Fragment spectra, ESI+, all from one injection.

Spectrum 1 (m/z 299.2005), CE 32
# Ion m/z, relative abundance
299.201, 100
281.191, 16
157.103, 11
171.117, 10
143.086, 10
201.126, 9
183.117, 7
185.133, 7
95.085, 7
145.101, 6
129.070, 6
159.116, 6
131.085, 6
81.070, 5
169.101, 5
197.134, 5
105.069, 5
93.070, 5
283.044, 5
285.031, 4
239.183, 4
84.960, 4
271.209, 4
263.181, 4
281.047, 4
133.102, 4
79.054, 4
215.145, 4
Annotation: The ion is C20H27O2+. It comes off at 11.3 min.
Chance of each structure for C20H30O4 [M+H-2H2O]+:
- Prostaglandin J2, CCCCCC(O)C=CC1C(=O)C=CC1CC=CCCCC(=O)O: 12%
- other: 88%
Annotated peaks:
- m/z 299.201 precursor
- m/z 185.133 C14H17+ loss of C6H10O2
- m/z 183.117 C14H15+ loss of C6H12O2
- m/z 171.117 C13H15+ loss of C7H12O2
- m/z 169.101 C13H13+ loss of C7H14O2
- m/z 145.101 C11H13+ loss of C9H14O2
- m/z 143.086 C11H11+ loss of C9H16O2
- m/z 133.102 C10H13+ loss of C10H14O2
- m/z 131.085 C10H11+ loss of C10H16O2
- m/z 129.070 C10H9+ loss of C10H18O2
- m/z 105.069 C8H9+ loss of C12H18O2
- m/z 95.085 C7H11+
- m/z 93.070 C7H9+
- m/z 81.070 C6H9+
- m/z 79.054 C6H7+

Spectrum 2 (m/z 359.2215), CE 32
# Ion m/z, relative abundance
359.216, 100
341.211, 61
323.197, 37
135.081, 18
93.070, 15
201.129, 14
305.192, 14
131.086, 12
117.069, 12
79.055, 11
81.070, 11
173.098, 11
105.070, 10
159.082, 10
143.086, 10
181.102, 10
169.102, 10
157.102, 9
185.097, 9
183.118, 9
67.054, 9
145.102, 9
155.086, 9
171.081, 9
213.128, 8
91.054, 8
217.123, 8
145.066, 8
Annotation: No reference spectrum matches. No formula scored well. Precursor loses H2O to 341.211. By mass alone: 169.102 C13H13+, 157.102 C12H13+, 143.086 C11H11+, 135.081 C9H11O+, 131.086 C10H11+, 117.069 C9H9+, 105.070 C8H9+, 93.070 C7H9+, 91.054 C7H7+, 81.070 C6H9+, 79.055 C6H7+, 67.054 C5H7+. It comes off at 11.3 min.

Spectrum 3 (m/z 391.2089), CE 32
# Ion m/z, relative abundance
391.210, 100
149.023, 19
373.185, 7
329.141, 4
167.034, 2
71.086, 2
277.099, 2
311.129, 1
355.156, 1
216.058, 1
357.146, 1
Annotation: Likely formula C20H32O6 ([M+Na]+, ion C20H32NaO6+). This scan alone may not settle the call. It comes off at 11.3 min.
Annotated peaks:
- m/z 391.210 precursor
- m/z 167.034 C8H7O4+
- m/z 149.023 C8H5O3+
- m/z 71.086 C5H11+

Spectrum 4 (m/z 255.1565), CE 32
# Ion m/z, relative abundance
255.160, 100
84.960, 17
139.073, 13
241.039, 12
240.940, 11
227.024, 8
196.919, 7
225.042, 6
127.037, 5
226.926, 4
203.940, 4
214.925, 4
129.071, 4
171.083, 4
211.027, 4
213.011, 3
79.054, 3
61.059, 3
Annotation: Ion formula probably C18H21O+. What was isolated is the M+2 isotope of that ion. It comes off at 11.3 min.

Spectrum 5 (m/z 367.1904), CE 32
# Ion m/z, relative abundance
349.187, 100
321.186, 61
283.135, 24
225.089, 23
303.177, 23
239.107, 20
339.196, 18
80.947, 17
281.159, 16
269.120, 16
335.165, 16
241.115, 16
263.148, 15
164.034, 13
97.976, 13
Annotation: Ion formula probably C23H27O4+. May be an in-source fragment. It comes off at 11.2 min.

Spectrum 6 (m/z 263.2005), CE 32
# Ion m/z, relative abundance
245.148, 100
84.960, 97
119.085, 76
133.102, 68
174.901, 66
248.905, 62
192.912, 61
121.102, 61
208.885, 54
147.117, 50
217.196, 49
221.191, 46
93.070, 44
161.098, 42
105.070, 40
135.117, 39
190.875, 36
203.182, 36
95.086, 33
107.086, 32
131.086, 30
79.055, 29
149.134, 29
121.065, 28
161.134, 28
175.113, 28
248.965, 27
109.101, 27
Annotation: The ion is C17H27O2+. It comes off at 11.3 min.

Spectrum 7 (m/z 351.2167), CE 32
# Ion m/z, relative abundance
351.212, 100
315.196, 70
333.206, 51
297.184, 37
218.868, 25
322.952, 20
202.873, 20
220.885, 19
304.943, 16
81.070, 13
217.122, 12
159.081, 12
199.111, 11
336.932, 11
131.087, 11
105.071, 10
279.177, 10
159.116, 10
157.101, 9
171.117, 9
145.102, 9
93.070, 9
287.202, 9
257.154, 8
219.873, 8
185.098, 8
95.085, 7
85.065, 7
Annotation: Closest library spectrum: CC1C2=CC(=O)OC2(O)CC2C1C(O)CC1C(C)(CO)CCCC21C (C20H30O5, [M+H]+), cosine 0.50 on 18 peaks; too weak to name it. Candidate ion formulas, none certain: C20H31O5+, score 0.94. The first would be C20H30O5 as [M+H]+. Assuming C20H31O5+: fragments: 333.206 C20H29O4+, 315.196 C20H27O3+, 297.184 C20H25O2+, 257.154 C17H21O2+, 217.122 C14H17O2+, 171.117 C13H15+, 159.116 C12H15+, 159.081 C11H11O+, 157.101 C12H13+, 145.102 C11H13+, 105.071 C8H9+, 95.085 C7H11+, 93.070 C7H9+, 85.065 C5H9O+, 81.070 C6H9+. Precursor loses H2O to 333.206, 2 H2O to 315.196, 3 H2O to 297.184, CH2O2 + H2O to 287.202. It comes off at 11.2 min.

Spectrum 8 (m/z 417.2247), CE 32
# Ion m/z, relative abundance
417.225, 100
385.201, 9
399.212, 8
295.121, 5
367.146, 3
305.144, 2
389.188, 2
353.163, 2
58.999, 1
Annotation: Ion formula probably C22H34NaO6+. This scan alone may not settle the call. It comes off at 11.3 min.

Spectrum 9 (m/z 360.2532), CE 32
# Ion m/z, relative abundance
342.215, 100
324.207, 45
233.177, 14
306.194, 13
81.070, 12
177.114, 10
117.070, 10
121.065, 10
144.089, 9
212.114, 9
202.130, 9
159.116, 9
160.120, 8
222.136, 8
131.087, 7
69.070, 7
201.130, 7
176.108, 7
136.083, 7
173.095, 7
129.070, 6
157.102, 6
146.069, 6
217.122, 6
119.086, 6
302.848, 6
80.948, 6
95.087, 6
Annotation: Ion formula probably C22H34NO3+. This scan alone may not settle the call. The spectrum may be mixed. It comes off at 11.2 min.

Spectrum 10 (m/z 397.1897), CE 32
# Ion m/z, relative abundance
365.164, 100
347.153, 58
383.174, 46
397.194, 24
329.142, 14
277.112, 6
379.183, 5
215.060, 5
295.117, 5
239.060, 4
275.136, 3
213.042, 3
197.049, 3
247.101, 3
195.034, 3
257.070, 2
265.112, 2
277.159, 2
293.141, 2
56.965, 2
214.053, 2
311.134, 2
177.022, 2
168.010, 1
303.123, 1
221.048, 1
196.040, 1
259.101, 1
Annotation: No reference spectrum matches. No formula scored well. Precursor loses CH4O to 365.164. It comes off at 11.3 min.

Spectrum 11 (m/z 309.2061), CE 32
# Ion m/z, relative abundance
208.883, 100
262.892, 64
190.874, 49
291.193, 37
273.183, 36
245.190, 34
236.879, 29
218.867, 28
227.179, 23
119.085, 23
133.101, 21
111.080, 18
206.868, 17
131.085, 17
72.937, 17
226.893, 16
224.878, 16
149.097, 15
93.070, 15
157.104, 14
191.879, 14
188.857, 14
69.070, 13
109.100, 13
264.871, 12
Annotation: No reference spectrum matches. No formula scored well. Precursor loses CH2O2 + H2O to 245.190. By mass alone: 133.101 C10H13+, 131.085 C10H11+, 119.085 C9H11+, 93.070 C7H9+, 69.070 C5H9+. The spectrum may be mixed. It comes off at 11.3 min.

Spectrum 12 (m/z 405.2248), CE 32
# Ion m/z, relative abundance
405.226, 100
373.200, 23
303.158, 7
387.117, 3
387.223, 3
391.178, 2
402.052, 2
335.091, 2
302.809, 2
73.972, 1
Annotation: Likely formula C21H34O6 ([M+Na]+, ion C21H34NaO6+). It comes off at 11.3 min.
Annotated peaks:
- m/z 405.226 precursor
- m/z 373.200 C20H30NaO5+ loss of CH4O
- m/z 303.158 C16H24NaO4+ loss of C5H10O2

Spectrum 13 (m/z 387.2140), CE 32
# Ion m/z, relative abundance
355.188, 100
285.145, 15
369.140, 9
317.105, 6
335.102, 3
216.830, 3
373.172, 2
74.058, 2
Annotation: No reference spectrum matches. No formula scored well. Precursor loses CH4O to 355.188. It comes off at 11.3 min.

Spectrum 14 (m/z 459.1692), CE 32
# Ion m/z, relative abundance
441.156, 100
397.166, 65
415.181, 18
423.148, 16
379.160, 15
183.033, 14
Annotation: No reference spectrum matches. No formula scored well. Precursor loses 2 H2O to 423.148, CO2 to 415.181. It comes off at 11.2 min.

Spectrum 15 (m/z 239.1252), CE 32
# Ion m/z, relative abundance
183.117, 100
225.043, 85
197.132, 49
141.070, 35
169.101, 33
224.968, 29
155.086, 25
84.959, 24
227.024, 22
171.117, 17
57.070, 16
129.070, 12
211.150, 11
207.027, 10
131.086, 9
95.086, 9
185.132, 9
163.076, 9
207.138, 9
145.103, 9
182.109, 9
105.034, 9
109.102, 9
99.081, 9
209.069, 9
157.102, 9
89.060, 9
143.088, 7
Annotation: Reads as siloxane background ion. This scan alone may not settle the call. The spectrum may be mixed. It comes off at 11.3 min.

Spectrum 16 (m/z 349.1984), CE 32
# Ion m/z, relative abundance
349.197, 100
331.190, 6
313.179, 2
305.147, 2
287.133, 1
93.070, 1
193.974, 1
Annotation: Ion formula probably C18H30NaO5+. It comes off at 11.3 min.

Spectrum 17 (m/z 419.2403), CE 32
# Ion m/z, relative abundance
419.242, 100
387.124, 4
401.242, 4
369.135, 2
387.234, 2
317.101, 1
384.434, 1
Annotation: Ion formula probably C22H36NaO6+. This scan alone may not settle the call. It comes off at 11.3 min.

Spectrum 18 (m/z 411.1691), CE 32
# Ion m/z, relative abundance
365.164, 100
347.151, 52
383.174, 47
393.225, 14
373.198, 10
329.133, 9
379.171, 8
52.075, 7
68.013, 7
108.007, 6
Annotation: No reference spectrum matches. No formula scored well. Precursor loses CO to 383.174, CH2O2 to 365.164. By mass alone: 68.013 C3H2NO+. It comes off at 11.3 min.

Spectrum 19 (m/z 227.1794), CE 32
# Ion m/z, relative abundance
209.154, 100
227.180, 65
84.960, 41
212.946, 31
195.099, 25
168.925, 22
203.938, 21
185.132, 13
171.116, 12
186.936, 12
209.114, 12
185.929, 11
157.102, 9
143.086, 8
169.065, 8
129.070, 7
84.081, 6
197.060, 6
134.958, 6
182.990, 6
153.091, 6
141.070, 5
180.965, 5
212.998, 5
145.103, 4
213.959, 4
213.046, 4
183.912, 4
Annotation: The ion is C17H23+. This scan alone may not settle the call. Much of the strong signal is not assigned to this ion. The spectrum may be mixed. It comes off at 11.3 min.

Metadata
Sample origin: Homo sapiens
Mass spectrometer: Thermo Q Exactive HF-X Orbitrap
Preparation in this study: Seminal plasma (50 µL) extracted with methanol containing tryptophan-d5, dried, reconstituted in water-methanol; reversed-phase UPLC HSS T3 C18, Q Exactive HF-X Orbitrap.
Birth outcome: Not-live birth
Clinical group: normal semen quality
Material: seminal plasma
Sample: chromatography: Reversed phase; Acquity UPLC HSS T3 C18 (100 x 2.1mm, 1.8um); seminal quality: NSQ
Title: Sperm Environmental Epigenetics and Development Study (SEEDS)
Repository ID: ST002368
